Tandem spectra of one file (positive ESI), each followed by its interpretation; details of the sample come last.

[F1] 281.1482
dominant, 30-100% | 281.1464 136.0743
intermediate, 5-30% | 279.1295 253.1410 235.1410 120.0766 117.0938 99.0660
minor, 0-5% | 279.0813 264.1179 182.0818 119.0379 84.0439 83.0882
Ion formula C14H21N2O4+; adduct and structure open. A better scan would help confirm this. RT = 64 s

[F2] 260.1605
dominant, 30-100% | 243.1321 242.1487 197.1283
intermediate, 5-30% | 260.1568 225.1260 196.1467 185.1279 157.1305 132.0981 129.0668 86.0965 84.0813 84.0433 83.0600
Tentative composition C11H22N3O4+. A better scan would help confirm this. RT = 45 s

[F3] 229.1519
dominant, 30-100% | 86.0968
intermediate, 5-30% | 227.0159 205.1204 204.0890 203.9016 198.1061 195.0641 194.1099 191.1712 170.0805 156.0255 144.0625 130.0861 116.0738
Low-mass fragments fit 86.0968 C5H12N+. No formula scored well. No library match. RT = 75 s

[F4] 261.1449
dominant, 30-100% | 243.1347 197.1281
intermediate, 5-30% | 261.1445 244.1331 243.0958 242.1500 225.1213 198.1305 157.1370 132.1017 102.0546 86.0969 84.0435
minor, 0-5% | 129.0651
Tentatively Glu-Leu, CC(C)CC(NC(=O)C(N)CCC(=O)O)C(=O)O or a related isomer (C11H20N2O5, [M+H]+). RT = 51 s.
Structure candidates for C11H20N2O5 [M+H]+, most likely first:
Glu-Leu, CC(C)CC(NC(=O)C(N)CCC(=O)O)C(=O)O (18%)
glutamylisoleucine, CCC(C)C(NC(=O)C(N)CCC(=O)O)C(=O)O (14%)
gamma-Glutamylleucine, CC(C)CC(NC(=O)CCC(N)C(=O)O)C(=O)O (5%)
something else (63%)
Peaks:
261.1445 C11H21N2O5+ precursor
243.1347 C11H19N2O4+ (H2O lost)
197.1281 C10H17N2O2+ (CH2O2 + H2O lost)
132.1017 C6H14NO2+
129.0651 C5H9N2O2+
102.0546 C4H8NO2+
86.0969 C5H12N+
84.0435 C4H6NO+

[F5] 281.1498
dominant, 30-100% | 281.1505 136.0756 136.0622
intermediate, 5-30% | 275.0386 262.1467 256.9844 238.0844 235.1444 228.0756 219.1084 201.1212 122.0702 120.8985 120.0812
Tentative composition C14H21N2O4+. RT = 60 s.
Peaks:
281.1505 C14H21N2O4+ precursor
235.1444 C13H19N2O2+ (CH2O2 lost)
136.0756 C8H10NO+
136.0622 C7H8N2O+•
120.0812 C8H10N+

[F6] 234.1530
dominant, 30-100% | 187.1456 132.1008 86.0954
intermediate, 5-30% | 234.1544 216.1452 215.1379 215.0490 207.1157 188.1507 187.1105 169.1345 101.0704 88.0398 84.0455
Low-mass fragments fit 88.0398 C3H6NO2+. No formula scored well. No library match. RT = 48 s

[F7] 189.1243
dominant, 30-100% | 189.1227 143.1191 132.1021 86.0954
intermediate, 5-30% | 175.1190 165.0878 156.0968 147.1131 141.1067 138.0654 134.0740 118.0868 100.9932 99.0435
Tentative composition C8H17N2O3+. A better scan would help confirm this. RT = 45 s

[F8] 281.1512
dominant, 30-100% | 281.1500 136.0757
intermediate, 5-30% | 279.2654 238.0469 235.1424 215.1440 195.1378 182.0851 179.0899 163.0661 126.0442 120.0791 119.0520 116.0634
Low-mass fragments fit 136.0757 C8H10NO+. No formula scored well. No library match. RT = 59 s

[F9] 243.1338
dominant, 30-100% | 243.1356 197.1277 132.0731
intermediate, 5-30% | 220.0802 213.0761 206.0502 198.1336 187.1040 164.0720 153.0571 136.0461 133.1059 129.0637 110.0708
Tentative composition C11H19N2O4+. RT = 49 s

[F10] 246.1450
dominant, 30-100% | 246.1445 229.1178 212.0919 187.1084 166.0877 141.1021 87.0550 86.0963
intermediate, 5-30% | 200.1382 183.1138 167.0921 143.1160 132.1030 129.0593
Ion formula C10H20N3O4+; adduct and structure open. A better scan would help confirm this. RT = 44 s

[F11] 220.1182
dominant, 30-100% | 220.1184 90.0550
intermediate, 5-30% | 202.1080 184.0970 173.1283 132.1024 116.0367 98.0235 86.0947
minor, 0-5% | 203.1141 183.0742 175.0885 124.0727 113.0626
[M+H]+ of C9H17NO5; best candidate, uncertain: pantothenic acid, CC(C)(CO)C(O)C(=O)NCCC(=O)O. A better scan would help confirm this. RT = 50 s.
Structure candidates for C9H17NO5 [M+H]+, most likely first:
pantothenic acid, CC(C)(CO)C(O)C(=O)NCCC(=O)O (54%)
something else (46%)
Peaks:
220.1184 C9H18NO5+ precursor
202.1080 C9H16NO4+ (H2O lost)
184.0970 C9H14NO3+ (2 H2O lost)
132.1024 C6H14NO2+ (C3H4O3 lost)
98.0235 C4H4NO2+
90.0550 C3H8NO2+

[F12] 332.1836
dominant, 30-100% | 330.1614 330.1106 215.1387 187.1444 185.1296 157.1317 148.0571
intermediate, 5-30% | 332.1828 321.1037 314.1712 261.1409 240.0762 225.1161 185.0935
No formula scored well. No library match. RT = 52 s

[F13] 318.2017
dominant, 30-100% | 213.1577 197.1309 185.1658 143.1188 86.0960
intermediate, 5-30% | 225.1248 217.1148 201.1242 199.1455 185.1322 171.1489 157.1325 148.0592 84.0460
Low-mass fragments fit 171.1489 C9H19N2O+, 86.0960 C5H12N+. No formula scored well. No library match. RT = 46 s

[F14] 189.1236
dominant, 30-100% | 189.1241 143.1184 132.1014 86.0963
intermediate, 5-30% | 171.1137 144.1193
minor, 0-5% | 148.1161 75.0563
Likely Gly-Leu, CC(C)CC(NC(=O)CN)C(=O)O or a close isomer (C8H16N2O3, [M+H]+). A better scan would help confirm this. RT = 45 s.
Structure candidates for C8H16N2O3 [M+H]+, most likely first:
Gly-Leu, CC(C)CC(NC(=O)CN)C(=O)O (76%)
Gly-Ile, CCC(C)C(NC(=O)CN)C(=O)O (3%)
something else (21%)
Peaks:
189.1241 C8H17N2O3+ precursor
143.1184 C7H15N2O+ (CH2O2 lost)
132.1014 C6H14NO2+ (C2H3NO lost)
86.0963 C5H12N+

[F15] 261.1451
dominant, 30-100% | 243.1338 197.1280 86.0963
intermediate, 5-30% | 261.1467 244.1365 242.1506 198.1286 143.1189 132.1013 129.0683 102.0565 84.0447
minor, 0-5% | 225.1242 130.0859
Tentatively Glu-Leu, CC(C)CC(NC(=O)C(N)CCC(=O)O)C(=O)O or a related isomer (C11H20N2O5, [M+H]+). RT = 50 s.
Structure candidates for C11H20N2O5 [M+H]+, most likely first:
Glu-Leu, CC(C)CC(NC(=O)C(N)CCC(=O)O)C(=O)O (18%)
glutamylisoleucine, CCC(C)C(NC(=O)C(N)CCC(=O)O)C(=O)O (14%)
gamma-Glutamylleucine, CC(C)CC(NC(=O)CCC(N)C(=O)O)C(=O)O (5%)
something else (63%)
Peaks:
261.1467 C11H21N2O5+ precursor
243.1338 C11H19N2O4+ (H2O lost)
225.1242 C11H17N2O3+ (2 H2O lost)
197.1280 C10H17N2O2+ (CH2O2 + H2O lost)
132.1013 C6H14NO2+
130.0859 C6H12NO2+
86.0963 C5H12N+
84.0447 C4H6NO+

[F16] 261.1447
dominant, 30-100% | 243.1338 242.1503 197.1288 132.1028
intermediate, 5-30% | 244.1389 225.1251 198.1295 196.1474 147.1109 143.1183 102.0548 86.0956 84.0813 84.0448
Likely formula C11H20N2O5 ([M+H]+, ion C11H21N2O5+). A better scan would help confirm this. RT = 50 s.
Structure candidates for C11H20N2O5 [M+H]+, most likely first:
gamma-Glutamylleucine, CC(C)CC(NC(=O)CCC(N)C(=O)O)C(=O)O (29%)
Glu-Leu, CC(C)CC(NC(=O)C(N)CCC(=O)O)C(=O)O (6%)
gamma-Glu-Ile, CCC(C)C(NC(=O)CCC(N)C(=O)O)C(=O)O (3%)
something else (62%)
Peaks:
243.1338 C11H19N2O4+ (H2O lost)
197.1288 C10H17N2O2+ (CH2O2 + H2O lost)
143.1183 C7H15N2O+
132.1028 C6H14NO2+
102.0548 C4H8NO2+
86.0956 C5H12N+
84.0813 C5H10N+
84.0448 C4H6NO+

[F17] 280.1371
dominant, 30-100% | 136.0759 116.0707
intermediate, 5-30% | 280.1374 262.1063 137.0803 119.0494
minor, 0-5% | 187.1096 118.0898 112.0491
Low-mass fragments fit 136.0759 C8H10NO+, 116.0707 C5H10NO2+. Candidate ion formulas, none certain: C15H22NO2S+, score 0.23. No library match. RT = 66 s

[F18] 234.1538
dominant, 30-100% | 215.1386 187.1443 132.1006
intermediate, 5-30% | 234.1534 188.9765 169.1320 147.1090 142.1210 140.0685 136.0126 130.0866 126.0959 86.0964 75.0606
Low-mass fragments fit 130.0866 C6H12NO2+, 86.0964 C5H12N+. No formula scored well. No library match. RT = 50 s

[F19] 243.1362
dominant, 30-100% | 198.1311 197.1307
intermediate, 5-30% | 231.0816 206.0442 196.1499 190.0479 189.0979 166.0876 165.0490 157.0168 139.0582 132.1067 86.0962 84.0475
Precursor loses CH2O2 to 197.1307. Low-mass fragments fit 86.0962 C5H12N+. No formula scored well. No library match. RT = 55 s

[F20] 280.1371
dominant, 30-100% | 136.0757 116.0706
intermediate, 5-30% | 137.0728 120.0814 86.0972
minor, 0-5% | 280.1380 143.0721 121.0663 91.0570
Low-mass fragments fit 136.0757 C8H10NO+, 116.0706 C5H10NO2+. Candidate ion formulas, none certain: C15H22NO2S+, score 0.18. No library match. RT = 65 s

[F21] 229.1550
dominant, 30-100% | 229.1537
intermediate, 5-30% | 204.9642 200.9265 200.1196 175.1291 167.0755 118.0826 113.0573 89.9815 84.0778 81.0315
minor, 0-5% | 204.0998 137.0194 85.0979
Tentative composition C11H21N2O3+. A better scan would help confirm this. RT = 60 s

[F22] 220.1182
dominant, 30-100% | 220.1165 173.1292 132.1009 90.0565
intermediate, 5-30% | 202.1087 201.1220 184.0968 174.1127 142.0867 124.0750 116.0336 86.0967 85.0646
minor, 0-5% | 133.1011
Likely formula C9H17NO5 ([M+H]+, ion C9H18NO5+). RT = 48 s.
Structure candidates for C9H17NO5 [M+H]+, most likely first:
pantothenic acid, CC(C)(CO)C(O)C(=O)NCCC(=O)O (35%)
something else (65%)
Peaks:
220.1165 C9H18NO5+ precursor
184.0968 C9H14NO3+ (2 H2O lost)
174.1127 C8H16NO3+ (CH2O2 lost)
142.0867 C7H12NO2+ (C2H6O3 lost)
132.1009 C6H14NO2+ (C3H4O3 lost)
124.0750 C7H10NO+ (C2H8O4 lost)
116.0336 C4H6NO3+
86.0967 C5H12N+
85.0646 C5H9O+

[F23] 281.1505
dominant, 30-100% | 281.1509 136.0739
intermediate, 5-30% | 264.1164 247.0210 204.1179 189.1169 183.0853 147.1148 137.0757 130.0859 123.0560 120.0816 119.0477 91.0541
Tentative composition C14H21N2O4+. RT = 61 s.
Structure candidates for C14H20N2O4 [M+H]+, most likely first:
Tyrosyl-Valine, CC(C)C(NC(=O)C(N)Cc1ccc(O)cc1)C(=O)O (6%)
CCCC(NC(=O)C(N)Cc1ccc(O)cc1)C(=O)O (in silico) (4%)
something else (90%)
Peaks:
281.1509 C14H21N2O4+ precursor
130.0859 C6H12NO2+
123.0560 C6H7N2O+
120.0816 C8H10N+
91.0541 C7H7+

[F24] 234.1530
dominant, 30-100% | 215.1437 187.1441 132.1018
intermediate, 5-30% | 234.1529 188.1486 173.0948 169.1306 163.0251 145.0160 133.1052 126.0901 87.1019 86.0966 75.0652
Low-mass fragments fit 132.1018 C6H14NO2+, 86.0966 C5H12N+. No formula scored well. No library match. RT = 49 s

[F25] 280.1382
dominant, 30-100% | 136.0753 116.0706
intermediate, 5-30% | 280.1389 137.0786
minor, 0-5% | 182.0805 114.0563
Tentative composition C11H22NO7+. A better scan would help confirm this. RT = 68 s.
Peaks:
280.1389 C11H22NO7+ precursor
182.0805 C9H12NO3+ (C2H10O4 lost)
136.0753 C8H10NO+
116.0706 C5H10NO2+

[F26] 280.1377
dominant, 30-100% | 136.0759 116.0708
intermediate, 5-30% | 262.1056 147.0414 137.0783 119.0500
Tentative composition C11H22NO7+. A better scan would help confirm this. RT = 67 s.
Peaks:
136.0759 C8H10NO+
119.0500 C8H7O+
116.0708 C5H10NO2+

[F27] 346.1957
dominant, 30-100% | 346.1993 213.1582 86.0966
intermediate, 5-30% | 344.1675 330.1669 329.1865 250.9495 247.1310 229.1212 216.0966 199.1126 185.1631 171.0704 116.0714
Low-mass fragments fit 86.0966 C5H12N+. No formula scored well. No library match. RT = 74 s

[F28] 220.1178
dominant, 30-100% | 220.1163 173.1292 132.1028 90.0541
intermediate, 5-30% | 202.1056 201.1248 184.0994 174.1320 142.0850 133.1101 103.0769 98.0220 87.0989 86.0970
Likely formula C9H17NO5 ([M+H]+, ion C9H18NO5+). RT = 47 s

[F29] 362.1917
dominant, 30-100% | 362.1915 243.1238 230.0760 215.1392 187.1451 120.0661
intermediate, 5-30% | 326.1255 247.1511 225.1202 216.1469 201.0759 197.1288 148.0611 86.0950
Tentative composition C15H28N3O7+. RT = 55 s

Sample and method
Source: Homo sapiens
MS platform: maXis
Study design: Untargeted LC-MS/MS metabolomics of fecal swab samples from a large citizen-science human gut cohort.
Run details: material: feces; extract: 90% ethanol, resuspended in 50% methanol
Title: AmericanGut3K dataset
